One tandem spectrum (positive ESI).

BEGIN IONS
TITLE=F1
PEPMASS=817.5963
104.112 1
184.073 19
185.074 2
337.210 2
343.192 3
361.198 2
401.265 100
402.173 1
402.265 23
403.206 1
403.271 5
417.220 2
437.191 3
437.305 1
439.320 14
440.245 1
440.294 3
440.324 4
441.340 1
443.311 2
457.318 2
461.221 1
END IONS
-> Best ion formula, uncertain: C48H82NO9+. The selected precursor is its M+1 isotope peak. Eluted at 413 s.

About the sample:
Source given for the study: animalia
MS platform: maXis
Preparation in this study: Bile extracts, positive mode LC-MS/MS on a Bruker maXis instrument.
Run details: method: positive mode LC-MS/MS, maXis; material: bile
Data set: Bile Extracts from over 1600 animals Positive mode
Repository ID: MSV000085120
